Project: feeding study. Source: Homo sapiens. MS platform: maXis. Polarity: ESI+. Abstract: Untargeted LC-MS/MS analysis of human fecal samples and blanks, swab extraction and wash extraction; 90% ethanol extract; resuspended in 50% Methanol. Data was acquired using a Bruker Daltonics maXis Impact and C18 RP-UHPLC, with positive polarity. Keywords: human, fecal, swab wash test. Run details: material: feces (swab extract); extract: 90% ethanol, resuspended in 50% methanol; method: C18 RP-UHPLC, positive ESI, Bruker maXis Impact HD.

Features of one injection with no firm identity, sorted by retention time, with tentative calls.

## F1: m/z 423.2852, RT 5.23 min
[130.064,13] "C9H8N+"
[168.101,5] "C9H14NO2+"
[180.100,3]
[183.174,4]
[240.231,100] "C15H30NO+"
[241.234,17]
Call: [M+H]+ of C20H42N2O5S; probably CCCCCCCCCCCC(=O)NCCC[N+](C)(C)CC(O)CS(=O)(=O)[O-] or a near isomer. Likely class: Fatty Acyls.
Possible structures for C20H42N2O5S [M+H]+ (probability): CCCCCCCCCCCC(=O)NCCC[N+](C)(C)CC(O)CS(=O)(=O)[O-] 0.76 | none of these 0.24

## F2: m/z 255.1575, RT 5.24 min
[95.084,27] "C7H11+"
[107.085,20] "C8H11+"
[109.100,100] "C8H13+"
[111.042,16] "C6H7O2+"
[111.079,46] "C7H11O+"
[119.084,16] "C9H11+"
[123.080,43]
[125.095,21] "C8H13O+"
[133.101,13] "C10H13+"
[135.080,23] "C9H11O+"
[135.116,19] "C10H15+"
[137.094,52]
[138.096,13]
[139.075,39] "C8H11O2+"
[149.131,62] "C11H17+"
[151.147,57] "C11H19+"
[153.090,15] "C9H13O2+"
[159.116,16] "C12H15+ (C2H8O4 lost)"
[167.143,37] "C11H19O+ (C3H4O3 lost)"
[168.145,14]
[191.142,19] "C13H19O+ (CH2O2 + H2O lost)"
[195.136,51] "C12H19O2+ (C2H4O2 lost)"
Call: Likely formula C14H22O4 ([M+H]+, ion C14H23O4+). This scan alone may not settle the call.

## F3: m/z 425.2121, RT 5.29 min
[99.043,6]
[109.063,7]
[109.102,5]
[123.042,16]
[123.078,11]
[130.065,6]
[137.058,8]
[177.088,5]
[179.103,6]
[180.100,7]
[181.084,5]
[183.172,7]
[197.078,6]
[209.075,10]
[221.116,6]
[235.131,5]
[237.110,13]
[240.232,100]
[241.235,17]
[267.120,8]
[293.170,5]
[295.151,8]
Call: Candidate ion formulas, none certain: C17H33N2O10+, score 0.18.

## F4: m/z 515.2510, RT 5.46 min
[121.103,14] "C9H13+"
[123.043,59]
[123.082,14]
[137.057,18]
[163.115,13]
[165.054,16] "C9H9O3+"
[168.104,14]
[181.086,14] "C10H13O3+"
[193.086,16] "C11H13O3+"
[195.100,25]
[197.079,34]
[209.080,18]
[237.113,23]
[251.127,19]
[255.173,15]
[267.122,40]
[269.138,100]
[270.142,16]
[311.150,19]
[465.254,15]
[513.274,15]
[515.248,17] "precursor"
Call: Tentative composition C21H35N6O9+. This spectrum alone may not be enough to confirm it.

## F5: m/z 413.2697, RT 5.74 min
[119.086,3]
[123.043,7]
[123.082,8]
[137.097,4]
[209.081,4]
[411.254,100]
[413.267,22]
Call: Tentative composition C24H38NaO4+.

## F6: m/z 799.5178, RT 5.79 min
[97.064,4]
[123.042,6] "C5H8NaO2+"
[193.085,3]
[195.102,5] "C11H15O3+"
[197.083,6] "C10H13O4+"
[209.082,3]
[223.095,4]
[237.112,4]
[251.129,4] "C14H19O4+"
[295.153,4]
[311.149,3]
[385.185,3]
[409.185,3]
[411.204,3]
[411.254,100]
[412.257,29]
[413.178,4]
[413.263,8]
[429.261,4]
[437.199,19] "C26H29O6+"
[438.200,6]
[441.216,4]
Call: Tentative composition C48H72NaO8+. This scan alone may not settle the call.

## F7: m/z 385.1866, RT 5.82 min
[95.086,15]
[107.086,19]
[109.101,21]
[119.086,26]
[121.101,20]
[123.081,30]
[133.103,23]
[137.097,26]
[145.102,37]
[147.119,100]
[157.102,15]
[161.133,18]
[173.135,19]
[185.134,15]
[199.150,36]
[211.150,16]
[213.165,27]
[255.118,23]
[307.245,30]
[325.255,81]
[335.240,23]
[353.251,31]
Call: No annotation.

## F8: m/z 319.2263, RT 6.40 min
[95.046,5]
[95.086,20] "C7H11+"
[97.065,8] "C6H9O+"
[99.044,7] "C5H7O2+"
[107.085,9] "C8H11+"
[109.066,10] "C7H9O+"
[109.101,9] "C8H13+"
[115.077,6] "C6H11O2+"
[119.087,7] "C9H11+"
[121.096,5]
[123.081,22]
[131.069,6] "C6H11O3+"
[133.105,6]
[137.096,7] "C9H13O+"
[139.007,6]
[149.064,9]
[149.134,8] "C11H17+"
[195.105,5]
[219.116,5]
[259.136,12]
[263.165,7] "C16H23O3+ (C4H8 lost)"
[319.226,100] "precursor"
Call: Tentative composition C20H31O3+.

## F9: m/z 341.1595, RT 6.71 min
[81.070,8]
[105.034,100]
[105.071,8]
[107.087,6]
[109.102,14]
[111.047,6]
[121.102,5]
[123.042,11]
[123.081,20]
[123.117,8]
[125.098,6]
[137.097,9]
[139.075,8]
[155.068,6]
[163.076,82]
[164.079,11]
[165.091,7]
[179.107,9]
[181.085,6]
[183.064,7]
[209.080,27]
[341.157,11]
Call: By mass alone: 121.102 C9H13+, 109.102 C8H13+, 107.087 C8H11+.

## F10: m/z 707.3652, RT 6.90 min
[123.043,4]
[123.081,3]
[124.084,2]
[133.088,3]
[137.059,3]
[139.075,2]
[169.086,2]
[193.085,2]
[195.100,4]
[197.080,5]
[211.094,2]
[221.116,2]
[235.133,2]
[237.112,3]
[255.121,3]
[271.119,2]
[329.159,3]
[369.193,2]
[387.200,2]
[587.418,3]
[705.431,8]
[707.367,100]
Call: Unknown.

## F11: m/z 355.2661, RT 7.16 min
[93.069,25] "C7H9+"
[95.085,30] "C7H11+"
[105.070,62] "C8H9+"
[107.087,46] "C8H11+"
[109.065,26] "C7H9O+"
[109.101,47] "C8H13+"
[119.086,50] "C9H11+"
[121.102,44] "C9H13+"
[123.081,47]
[133.102,59] "C10H13+"
[145.101,48] "C11H13+"
[147.118,34] "C11H15+"
[159.117,36] "C12H15+"
[161.133,54] "C12H17+"
[199.150,43] "C15H19+"
[201.165,45] "C15H21+"
[209.079,34]
[211.151,25] "C16H19+"
[213.166,36] "C16H21+"
[215.180,100] "C16H23+"
[223.095,36]
[309.257,51] "C23H33+ (CH2O2 lost)"
Call: Tentative composition C24H35O2+.

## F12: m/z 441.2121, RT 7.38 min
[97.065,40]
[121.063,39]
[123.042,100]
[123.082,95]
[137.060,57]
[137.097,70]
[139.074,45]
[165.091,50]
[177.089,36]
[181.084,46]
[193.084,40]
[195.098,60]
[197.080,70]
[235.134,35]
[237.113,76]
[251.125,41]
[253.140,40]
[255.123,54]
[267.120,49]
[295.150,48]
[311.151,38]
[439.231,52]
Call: Precursor loses C6H10O4 to 295.150. Candidate ion formulas, none certain: C20H34NaO9+, score 0.09.

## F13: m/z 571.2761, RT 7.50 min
[123.043,58] "C7H7O2+"
[123.080,44]
[137.057,28]
[139.078,22]
[179.071,22] "C10H11O3+"
[181.085,63] "C10H13O3+"
[193.085,26] "C11H13O3+"
[195.099,25]
[197.079,31] "C10H13O4+"
[209.077,27]
[211.094,20]
[237.113,26] "C13H17O4+"
[253.107,28] "C13H17O5+"
[255.120,24]
[269.136,19] "C14H21O5+"
[295.154,21] "C16H23O5+"
[311.147,25] "C16H23O6+"
[327.142,34] "C16H23O7+"
[329.160,37] "C16H25O7+"
[444.348,100]
[445.354,24]
[569.295,31]
Call: Tentative composition C28H43O12+.

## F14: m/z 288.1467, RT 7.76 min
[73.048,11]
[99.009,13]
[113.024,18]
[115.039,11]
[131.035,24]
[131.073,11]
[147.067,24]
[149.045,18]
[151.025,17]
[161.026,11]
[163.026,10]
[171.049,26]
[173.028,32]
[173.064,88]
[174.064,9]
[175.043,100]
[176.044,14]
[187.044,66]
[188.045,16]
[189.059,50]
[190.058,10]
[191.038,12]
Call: By mass alone: 113.024 C5H5O3+, 99.009 C4H3O3+.

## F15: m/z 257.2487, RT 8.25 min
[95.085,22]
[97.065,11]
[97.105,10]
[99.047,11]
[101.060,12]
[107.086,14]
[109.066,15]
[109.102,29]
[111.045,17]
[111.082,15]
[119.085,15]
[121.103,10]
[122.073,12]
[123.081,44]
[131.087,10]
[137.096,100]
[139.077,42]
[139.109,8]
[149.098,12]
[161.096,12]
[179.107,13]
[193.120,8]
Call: Likely formula C16H32O2 ([M+H]+, ion C16H33O2+).

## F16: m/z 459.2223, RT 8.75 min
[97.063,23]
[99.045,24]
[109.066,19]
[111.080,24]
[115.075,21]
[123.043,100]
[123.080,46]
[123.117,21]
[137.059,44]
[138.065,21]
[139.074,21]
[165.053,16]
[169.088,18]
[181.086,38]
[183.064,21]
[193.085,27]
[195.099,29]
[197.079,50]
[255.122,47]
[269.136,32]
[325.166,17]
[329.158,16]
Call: Candidate ion formulas, none certain: C22H35O10+, score 0.30; C20H36NaO10+, score 0.12.

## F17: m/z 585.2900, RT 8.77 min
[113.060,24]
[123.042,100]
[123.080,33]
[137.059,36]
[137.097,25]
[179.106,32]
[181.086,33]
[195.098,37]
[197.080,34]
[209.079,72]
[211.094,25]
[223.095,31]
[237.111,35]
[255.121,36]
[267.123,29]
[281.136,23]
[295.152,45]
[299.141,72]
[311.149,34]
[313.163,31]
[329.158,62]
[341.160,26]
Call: Candidate ion formulas, none certain: C27H46NaO12+, score 0.11.

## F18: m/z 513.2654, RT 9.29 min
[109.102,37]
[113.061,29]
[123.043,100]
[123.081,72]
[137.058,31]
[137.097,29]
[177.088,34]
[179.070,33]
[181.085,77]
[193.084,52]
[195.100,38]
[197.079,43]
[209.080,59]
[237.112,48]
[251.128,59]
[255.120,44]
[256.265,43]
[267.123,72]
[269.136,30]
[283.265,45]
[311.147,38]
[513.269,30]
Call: By mass alone: 109.102 C8H13+.

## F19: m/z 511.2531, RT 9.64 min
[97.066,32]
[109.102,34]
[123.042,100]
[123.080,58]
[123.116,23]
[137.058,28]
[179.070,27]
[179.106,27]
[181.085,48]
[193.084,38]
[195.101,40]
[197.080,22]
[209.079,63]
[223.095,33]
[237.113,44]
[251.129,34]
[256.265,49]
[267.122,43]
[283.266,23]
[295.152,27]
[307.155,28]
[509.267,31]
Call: By mass alone: 109.102 C8H13+. Candidate ion formulas, none certain: C24H40NaO10+, score 0.09.

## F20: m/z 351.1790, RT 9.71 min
[109.067,25] "C7H9O+"
[109.100,29]
[121.062,23] "C6H10NaO+"
[121.102,16] "C9H13+"
[123.042,37] "C5H8NaO2+"
[123.082,59]
[123.117,16] "C9H15+"
[139.075,19] "C8H11O2+"
[149.135,15]
[163.112,15] "C11H15O+"
[181.083,17] "C8H14NaO3+"
[193.084,15]
[223.097,26] "C12H15O4+"
[233.115,22]
[235.094,33] "C11H16NaO4+"
[237.109,24] "C11H18NaO4+"
[291.120,19] "C14H20NaO5+ (C3H8O lost)"
[291.156,16] "C15H24NaO4+ (C2H4O2 lost)"
[293.137,100]
[349.164,22]
[349.195,32]
[351.179,58] "precursor"
Call: Likely formula C17H28O6 ([M+Na]+, ion C17H28NaO6+).

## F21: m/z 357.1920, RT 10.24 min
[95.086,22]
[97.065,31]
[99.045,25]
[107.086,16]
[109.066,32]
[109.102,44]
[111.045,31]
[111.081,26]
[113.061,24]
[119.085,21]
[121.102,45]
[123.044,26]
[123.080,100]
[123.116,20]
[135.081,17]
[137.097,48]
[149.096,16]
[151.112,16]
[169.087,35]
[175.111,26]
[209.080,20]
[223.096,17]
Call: Candidate ion formulas, none certain: C18H29O7+, score 0.56; C19H25N4O3+, score 0.22. Top candidate: [M+H]+ of C18H28O7. If C18H29O7+: fragment formulas: 223.096 C12H15O4+, 209.080 C11H13O4+, 175.111 C12H15O+, 169.087 C9H13O3+, 151.112 C10H15O+, 149.096 C10H13O+, 137.097 C9H13O+, 135.081 C9H11O+, 123.116 C9H15+, 123.044 C7H7O2+, 121.102 C9H13+, 119.085 C9H11+, 113.061 C6H9O2+, 111.081 C7H11O+, 111.045 C6H7O2+, 109.102 C8H13+, 109.066 C7H9O+, 107.086 C8H11+, 99.045 C5H7O2+, 97.065 C6H9O+, 95.086 C7H11+.

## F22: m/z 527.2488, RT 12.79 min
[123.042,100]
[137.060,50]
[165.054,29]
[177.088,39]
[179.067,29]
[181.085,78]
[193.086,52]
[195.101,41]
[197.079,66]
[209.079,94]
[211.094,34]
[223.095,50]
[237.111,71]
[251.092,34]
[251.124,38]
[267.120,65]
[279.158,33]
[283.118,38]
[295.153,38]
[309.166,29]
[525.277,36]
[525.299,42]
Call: Candidate ion formulas, none certain: C24H40NaO11+, score 0.09.

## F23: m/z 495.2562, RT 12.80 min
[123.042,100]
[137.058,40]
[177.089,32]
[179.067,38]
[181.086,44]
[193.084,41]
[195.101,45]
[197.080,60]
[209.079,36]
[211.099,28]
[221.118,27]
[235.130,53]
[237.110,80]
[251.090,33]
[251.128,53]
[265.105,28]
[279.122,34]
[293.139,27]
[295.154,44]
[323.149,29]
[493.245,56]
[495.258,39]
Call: Candidate ion formulas, none certain: C24H40NaO9+, score 0.11.

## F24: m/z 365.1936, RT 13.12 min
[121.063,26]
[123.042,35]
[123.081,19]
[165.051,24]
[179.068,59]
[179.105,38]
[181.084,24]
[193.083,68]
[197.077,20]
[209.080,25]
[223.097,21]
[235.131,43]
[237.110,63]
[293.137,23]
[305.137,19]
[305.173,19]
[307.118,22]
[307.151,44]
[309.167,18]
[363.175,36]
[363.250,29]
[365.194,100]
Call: Precursor loses C2H4O2 to 305.173. Candidate ion formulas, none certain: C18H30NaO6+, score 0.11. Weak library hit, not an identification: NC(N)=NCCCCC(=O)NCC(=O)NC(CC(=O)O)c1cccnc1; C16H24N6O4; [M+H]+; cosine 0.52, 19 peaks.
